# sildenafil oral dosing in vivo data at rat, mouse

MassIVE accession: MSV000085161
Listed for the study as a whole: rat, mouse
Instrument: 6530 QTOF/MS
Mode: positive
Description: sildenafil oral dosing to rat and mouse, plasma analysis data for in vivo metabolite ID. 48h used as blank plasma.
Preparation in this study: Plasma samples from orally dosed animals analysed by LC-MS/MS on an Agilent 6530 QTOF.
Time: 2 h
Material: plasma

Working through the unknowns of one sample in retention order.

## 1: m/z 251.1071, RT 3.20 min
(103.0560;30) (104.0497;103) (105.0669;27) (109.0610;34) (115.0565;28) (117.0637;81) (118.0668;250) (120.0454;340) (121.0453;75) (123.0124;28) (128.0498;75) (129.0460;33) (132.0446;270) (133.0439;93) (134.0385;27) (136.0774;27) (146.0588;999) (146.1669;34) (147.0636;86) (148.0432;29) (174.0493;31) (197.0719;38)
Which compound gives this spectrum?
Fragments with one fitting formula: 128.0498 C9H6N+, 104.0497 C7H6N+.

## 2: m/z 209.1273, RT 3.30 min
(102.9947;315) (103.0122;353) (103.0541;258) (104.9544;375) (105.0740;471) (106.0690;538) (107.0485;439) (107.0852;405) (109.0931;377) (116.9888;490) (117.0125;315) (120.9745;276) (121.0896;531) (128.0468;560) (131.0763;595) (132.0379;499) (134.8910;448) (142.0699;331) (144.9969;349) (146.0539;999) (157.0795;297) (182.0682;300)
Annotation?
Fragments with one fitting formula: 107.0852 C8H11+, 103.0541 C8H7+.

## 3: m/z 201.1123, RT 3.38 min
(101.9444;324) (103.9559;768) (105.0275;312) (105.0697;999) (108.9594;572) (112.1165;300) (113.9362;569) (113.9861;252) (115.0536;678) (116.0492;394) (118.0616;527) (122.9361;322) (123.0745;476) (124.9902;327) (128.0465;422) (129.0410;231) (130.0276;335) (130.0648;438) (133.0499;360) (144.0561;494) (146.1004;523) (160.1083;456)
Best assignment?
Best ion formula, uncertain: C10H17O4+. A better scan would help confirm this. Much of the strong signal is not assigned to this ion.

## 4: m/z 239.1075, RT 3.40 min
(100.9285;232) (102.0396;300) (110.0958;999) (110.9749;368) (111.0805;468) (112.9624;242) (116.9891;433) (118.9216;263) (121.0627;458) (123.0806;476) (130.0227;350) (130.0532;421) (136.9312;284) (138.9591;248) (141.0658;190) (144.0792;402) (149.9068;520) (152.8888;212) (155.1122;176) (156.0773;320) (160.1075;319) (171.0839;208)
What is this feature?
No annotation.

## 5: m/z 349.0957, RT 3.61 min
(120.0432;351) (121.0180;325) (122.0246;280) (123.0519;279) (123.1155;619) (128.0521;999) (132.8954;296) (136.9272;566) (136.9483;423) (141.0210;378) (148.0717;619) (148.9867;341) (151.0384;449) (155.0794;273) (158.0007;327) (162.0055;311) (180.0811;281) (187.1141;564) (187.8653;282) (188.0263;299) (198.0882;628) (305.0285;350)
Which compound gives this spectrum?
Unassigned.

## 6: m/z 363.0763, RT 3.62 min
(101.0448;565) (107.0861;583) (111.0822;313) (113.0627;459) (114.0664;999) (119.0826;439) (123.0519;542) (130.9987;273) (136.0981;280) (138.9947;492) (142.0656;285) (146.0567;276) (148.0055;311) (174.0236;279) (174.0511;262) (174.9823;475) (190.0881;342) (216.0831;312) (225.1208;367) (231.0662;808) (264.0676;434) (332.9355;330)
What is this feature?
Fragments with one fitting formula: 142.0656 C10H8N+, 107.0861 C8H11+.

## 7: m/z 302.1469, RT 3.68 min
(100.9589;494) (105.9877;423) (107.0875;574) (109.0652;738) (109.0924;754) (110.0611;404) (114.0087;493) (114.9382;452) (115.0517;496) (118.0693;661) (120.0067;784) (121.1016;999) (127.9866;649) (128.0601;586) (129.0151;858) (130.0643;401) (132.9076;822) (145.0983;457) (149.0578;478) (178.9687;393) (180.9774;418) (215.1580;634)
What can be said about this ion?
Fragments with one fitting formula: 121.1016 C9H13+, 110.0611 C6H8NO+, 109.0652 C7H9O+.

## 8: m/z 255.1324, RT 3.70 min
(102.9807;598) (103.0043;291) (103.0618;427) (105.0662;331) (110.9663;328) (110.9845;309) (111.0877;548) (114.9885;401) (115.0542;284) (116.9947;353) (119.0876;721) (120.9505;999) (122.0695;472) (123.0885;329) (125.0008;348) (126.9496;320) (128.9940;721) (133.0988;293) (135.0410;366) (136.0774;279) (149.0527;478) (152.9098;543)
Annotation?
Unknown.

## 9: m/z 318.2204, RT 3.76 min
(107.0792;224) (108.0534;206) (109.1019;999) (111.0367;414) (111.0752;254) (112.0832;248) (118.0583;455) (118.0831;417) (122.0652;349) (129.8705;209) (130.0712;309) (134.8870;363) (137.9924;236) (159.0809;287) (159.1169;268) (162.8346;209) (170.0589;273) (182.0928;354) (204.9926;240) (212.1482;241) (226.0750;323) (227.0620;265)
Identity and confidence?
Fragments with one fitting formula: 159.1169 C12H15+, 109.1019 C8H13+.

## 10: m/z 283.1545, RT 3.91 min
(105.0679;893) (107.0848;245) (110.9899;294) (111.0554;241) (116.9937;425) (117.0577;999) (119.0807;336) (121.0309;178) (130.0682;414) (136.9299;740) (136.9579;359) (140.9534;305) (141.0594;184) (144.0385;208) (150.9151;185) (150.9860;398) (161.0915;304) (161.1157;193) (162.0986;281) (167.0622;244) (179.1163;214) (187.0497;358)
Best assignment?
Best ion formula, uncertain: C15H23O5+. Much of the strong signal is not assigned to this ion.

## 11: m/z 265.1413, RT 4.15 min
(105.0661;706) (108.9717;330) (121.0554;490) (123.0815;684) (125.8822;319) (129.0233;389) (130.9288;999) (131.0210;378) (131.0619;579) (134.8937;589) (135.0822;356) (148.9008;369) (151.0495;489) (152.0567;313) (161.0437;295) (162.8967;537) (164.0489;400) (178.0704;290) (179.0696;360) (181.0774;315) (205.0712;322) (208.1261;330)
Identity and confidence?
Unassigned.

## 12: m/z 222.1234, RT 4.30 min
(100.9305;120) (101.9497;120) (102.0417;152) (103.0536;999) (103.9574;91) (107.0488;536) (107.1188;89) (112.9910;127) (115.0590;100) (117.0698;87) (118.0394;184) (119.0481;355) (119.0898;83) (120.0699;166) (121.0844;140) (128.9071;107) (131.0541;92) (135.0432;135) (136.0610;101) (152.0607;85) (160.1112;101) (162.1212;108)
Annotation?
Fragments with one fitting formula: 118.0394 C6H4N3+, 117.0698 C9H9+, 103.0536 C8H7+. Formula candidates: C11H16N3O2+ 0.16.

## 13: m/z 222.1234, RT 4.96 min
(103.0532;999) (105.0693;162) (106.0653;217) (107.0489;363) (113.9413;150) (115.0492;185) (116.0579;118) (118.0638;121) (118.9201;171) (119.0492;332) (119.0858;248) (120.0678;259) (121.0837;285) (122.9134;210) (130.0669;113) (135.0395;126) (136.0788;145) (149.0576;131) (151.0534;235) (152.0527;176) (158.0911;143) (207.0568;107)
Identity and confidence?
Fragments with one fitting formula: 119.0858 C9H11+, 106.0653 C7H8N+, 105.0693 C8H9+.

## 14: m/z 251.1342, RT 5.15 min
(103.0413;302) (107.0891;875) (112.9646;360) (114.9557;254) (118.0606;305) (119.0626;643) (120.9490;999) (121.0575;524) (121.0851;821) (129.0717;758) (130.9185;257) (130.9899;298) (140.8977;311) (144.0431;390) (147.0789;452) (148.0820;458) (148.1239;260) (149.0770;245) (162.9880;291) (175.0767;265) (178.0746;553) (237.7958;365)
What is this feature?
Fragments with one fitting formula: 121.0851 C5H13O3+.

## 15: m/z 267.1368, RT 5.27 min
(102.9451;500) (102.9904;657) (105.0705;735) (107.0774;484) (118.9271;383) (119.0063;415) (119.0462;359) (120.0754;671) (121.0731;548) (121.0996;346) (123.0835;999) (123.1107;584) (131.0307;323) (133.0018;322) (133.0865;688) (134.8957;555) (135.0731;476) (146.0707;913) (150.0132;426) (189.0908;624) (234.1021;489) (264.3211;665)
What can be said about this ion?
Fragments with one fitting formula: 146.0707 C8H8N3+, 133.0865 C6H13O3+, 105.0705 C8H9+.

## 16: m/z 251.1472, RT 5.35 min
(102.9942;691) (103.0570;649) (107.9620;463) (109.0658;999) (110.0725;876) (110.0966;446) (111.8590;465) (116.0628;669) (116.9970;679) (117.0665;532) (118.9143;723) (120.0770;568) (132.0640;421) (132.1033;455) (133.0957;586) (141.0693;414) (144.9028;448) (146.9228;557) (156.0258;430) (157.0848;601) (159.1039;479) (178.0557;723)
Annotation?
Fragments with one fitting formula: 110.0966 C7H12N+, 109.0658 C7H9O+.

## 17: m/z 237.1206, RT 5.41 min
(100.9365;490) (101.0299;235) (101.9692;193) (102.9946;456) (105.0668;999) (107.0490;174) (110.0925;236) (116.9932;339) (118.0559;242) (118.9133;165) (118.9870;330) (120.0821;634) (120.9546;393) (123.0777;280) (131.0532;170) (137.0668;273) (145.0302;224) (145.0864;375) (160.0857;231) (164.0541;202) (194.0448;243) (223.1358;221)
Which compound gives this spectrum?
Fragments with one fitting formula: 145.0864 C7H13O3+.

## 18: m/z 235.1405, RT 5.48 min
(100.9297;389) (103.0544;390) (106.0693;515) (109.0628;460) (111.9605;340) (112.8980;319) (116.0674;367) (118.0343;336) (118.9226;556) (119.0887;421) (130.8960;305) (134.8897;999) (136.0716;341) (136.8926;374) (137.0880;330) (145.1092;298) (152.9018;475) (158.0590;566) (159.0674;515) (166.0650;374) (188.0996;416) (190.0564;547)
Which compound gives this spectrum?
Not annotated.

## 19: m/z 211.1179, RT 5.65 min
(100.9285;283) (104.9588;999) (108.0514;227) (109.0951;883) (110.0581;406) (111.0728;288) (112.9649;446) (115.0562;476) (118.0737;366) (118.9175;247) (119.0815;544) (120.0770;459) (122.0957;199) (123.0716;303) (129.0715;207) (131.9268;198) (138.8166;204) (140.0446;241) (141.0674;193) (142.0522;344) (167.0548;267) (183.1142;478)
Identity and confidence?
Fragments with one fitting formula: 140.0446 C5H6N3O2+, 119.0815 C4H11N2O2+.

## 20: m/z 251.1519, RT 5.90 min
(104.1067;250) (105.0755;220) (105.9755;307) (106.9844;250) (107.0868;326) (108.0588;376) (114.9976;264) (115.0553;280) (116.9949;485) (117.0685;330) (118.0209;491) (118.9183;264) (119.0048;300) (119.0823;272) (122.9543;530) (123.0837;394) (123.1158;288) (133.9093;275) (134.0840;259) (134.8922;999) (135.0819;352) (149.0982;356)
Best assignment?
Fragments with one fitting formula: 115.0553 C9H7+, 104.1067 C5H14NO+.

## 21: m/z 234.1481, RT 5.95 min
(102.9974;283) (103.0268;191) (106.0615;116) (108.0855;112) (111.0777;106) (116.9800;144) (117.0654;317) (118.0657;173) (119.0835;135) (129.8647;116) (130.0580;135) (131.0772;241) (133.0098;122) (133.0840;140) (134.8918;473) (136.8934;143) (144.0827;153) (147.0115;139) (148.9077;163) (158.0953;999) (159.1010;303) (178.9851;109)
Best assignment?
Fragments with one fitting formula: 118.0657 C8H8N+.

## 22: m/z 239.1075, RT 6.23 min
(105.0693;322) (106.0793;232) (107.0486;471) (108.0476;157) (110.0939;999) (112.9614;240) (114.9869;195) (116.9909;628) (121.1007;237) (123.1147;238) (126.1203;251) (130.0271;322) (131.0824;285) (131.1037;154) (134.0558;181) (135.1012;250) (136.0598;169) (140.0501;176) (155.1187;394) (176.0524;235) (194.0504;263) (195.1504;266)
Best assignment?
Fragments with one fitting formula: 135.1012 C6H15O3+, 105.0693 C8H9+.
